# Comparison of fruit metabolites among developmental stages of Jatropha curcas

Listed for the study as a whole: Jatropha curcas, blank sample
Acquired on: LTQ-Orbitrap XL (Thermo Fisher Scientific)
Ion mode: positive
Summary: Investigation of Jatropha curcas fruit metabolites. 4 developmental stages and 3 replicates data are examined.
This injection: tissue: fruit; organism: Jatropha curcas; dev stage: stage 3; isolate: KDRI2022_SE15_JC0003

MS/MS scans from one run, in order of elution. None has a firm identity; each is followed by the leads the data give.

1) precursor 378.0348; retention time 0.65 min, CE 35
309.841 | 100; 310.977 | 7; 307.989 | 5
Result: Likely inorganic or metal-containing ion. A better scan would help confirm this.

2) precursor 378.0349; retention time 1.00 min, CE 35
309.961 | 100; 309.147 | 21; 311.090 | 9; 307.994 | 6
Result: Likely inorganic or metal-containing ion. A better scan would help confirm this.

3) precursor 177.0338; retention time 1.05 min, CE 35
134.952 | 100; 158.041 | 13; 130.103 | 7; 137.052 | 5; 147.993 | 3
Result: Likely inorganic or metal-containing ion. A better scan would help confirm this.

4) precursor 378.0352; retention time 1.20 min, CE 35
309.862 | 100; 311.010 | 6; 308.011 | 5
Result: Likely inorganic or metal-containing ion. A better scan would help confirm this.

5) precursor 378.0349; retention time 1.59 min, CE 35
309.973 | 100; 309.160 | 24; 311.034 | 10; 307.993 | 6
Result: Likely inorganic or metal-containing ion. A better scan would help confirm this.

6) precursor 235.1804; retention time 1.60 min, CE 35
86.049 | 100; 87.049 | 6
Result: Best ion formula, uncertain: C14H23N2O+. A better scan would help confirm this.

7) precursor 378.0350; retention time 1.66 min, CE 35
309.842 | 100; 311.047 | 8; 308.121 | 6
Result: Likely inorganic or metal-containing ion. A better scan would help confirm this.

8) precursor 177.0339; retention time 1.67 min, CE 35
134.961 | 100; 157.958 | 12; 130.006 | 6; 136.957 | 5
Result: Likely inorganic or metal-containing ion. A better scan would help confirm this.

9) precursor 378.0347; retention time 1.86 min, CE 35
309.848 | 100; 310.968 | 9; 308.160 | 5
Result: Likely inorganic or metal-containing ion. A better scan would help confirm this.

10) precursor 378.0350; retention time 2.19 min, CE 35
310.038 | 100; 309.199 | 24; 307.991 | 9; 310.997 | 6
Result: Likely inorganic or metal-containing ion. A better scan would help confirm this.

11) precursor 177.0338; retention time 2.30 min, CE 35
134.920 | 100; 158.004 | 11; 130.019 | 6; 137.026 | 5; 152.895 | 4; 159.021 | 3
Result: Likely inorganic or metal-containing ion. A better scan would help confirm this.

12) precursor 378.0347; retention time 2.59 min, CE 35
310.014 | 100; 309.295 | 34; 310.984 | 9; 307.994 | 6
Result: Likely inorganic or metal-containing ion. A better scan would help confirm this.

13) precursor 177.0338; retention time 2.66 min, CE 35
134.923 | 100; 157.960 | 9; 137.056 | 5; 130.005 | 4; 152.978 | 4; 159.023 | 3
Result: Likely inorganic or metal-containing ion. A better scan would help confirm this.

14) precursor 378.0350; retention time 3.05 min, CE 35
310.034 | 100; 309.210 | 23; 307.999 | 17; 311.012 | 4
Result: Likely inorganic or metal-containing ion. A better scan would help confirm this.

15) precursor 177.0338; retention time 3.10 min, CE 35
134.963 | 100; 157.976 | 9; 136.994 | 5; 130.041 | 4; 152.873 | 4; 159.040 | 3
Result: Likely inorganic or metal-containing ion. A better scan would help confirm this.

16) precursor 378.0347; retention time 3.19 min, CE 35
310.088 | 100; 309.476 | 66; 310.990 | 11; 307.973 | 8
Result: Likely inorganic or metal-containing ion. A better scan would help confirm this.

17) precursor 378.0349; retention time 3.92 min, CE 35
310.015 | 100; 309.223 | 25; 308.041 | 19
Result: Likely inorganic or metal-containing ion. A better scan would help confirm this.

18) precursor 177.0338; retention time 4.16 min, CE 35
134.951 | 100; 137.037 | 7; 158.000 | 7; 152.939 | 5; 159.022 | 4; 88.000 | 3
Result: Likely inorganic or metal-containing ion. A better scan would help confirm this.

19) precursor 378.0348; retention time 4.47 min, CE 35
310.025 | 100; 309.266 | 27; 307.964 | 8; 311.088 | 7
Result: Likely inorganic or metal-containing ion. A better scan would help confirm this.

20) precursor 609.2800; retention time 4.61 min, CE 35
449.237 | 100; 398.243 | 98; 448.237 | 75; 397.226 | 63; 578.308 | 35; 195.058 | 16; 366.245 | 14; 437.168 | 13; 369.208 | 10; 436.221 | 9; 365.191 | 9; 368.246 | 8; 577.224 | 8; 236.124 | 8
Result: [M+H]+ of C33H40N2O9; best candidate, uncertain: Reserpine, COC(=O)C1C2CC3c4[nH]c5cc(OC)ccc5c4CCN3CC2CC(OC(=O)c2cc(OC)c(OC)c(OC)c2)C1OC. A better scan would help confirm this.
Peak formulas, by exact mass: 366.245 C24H32NO2+ | 397.226 C27H29N2O+
Ranked candidates for C33H40N2O9 [M+H]+: Reserpine, COC(=O)C1C2CC3c4[nH]c5cc(OC)ccc5c4CCN3CC2CC(OC(=O)c2cc(OC)c(OC)c(OC)c2)C1OC 0.58 | Methoserpidine, COC(=O)C1C2CC3c4[nH]c5ccc(OC)cc5c4CCN3CC2CC(OC(=O)c2cc(OC)c(OC)c(OC)c2)C1OC 0.08 | none of these 0.34

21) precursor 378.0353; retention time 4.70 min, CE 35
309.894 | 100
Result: Likely inorganic or metal-containing ion. A better scan would help confirm this.

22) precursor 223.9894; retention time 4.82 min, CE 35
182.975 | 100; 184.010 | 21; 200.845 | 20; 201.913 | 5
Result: Likely inorganic or metal-containing ion.

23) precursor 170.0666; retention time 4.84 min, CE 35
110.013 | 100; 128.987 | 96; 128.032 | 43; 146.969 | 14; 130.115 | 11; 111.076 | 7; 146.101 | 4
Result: Likely magnesium adduct ion: MgC7H11N2Na+. A better scan would help confirm this.

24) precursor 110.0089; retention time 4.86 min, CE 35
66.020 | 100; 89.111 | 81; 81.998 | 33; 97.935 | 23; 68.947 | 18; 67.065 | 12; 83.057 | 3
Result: Likely inorganic or metal-containing ion. A better scan would help confirm this.

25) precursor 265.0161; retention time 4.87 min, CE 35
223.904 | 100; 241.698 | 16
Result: Likely inorganic or metal-containing ion. A better scan would help confirm this.

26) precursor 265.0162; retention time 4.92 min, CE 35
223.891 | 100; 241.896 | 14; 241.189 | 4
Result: Likely inorganic or metal-containing ion. A better scan would help confirm this.

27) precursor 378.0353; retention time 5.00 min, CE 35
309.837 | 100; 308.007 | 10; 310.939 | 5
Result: Likely inorganic or metal-containing ion. A better scan would help confirm this.

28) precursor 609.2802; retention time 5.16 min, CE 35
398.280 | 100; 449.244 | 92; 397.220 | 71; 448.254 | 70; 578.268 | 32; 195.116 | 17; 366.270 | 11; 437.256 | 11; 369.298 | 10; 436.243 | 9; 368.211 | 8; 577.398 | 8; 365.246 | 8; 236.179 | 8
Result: Best ion formula, uncertain: C33H41N2O9+.

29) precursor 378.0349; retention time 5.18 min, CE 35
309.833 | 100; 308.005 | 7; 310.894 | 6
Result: Likely inorganic or metal-containing ion. A better scan would help confirm this.
